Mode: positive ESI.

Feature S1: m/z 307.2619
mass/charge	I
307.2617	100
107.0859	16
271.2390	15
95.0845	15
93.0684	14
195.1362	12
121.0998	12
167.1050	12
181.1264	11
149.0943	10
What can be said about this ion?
A weak lead: FA 20:3, C20H34O2, [M+H]+. Estimated probability 0.50. Retention 7.7 min.
Assigned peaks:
307.2617 C20H35O2+ (precursor)
195.1362 C12H19O2+ loss of C8H16
167.1050 C10H15O2+ loss of C10H20
121.0998 C9H13+ loss of C11H22O2
107.0859 C8H11+
95.0845 C7H11+
93.0684 C7H9+

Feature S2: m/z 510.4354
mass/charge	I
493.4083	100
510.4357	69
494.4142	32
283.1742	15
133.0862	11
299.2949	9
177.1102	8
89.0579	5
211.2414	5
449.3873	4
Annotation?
Tentatively CCCCCCCCCCCCCCCOCCOCCOCCOCCOCCOCCO or a related isomer (C27H56O7, [M+NH4]+). Likely class: Organooxygen compounds. Estimated probability 0.62. Retention 7.7 min.
Assigned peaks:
510.4357 C27H60NO7+ (precursor)
493.4083 C27H57O7+ loss of NH3
283.1742 C12H27O7+
211.2414 C15H31+
Chance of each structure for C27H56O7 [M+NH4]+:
CCCCCCCCCCCCCCCOCCOCCOCCOCCOCCOCCO (62%)
not listed (38%)

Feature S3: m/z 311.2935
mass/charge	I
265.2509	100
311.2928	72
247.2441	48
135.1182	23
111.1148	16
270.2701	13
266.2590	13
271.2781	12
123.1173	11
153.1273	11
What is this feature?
Likely formula C20H38O2 ([M+H]+, ion C20H39O2+). Estimated probability 0.89. Retention 7.7 min.
Assigned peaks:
311.2928 C20H39O2+ (precursor)
265.2509 C18H33O+ loss of C2H6O
153.1273 C10H17O+ loss of C10H22O
123.1173 C9H15+ loss of C11H24O2

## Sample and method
Organism: Homo sapiens
MS platform: maXis
Preparation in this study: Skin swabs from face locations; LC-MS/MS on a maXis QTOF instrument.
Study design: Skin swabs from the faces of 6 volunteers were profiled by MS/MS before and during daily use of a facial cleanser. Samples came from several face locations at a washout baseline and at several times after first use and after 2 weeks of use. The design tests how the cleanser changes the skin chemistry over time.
Run details: material: facial skin swab; time: day 14, 88 hours after use; treatment: Colgate facial cleanser
Study: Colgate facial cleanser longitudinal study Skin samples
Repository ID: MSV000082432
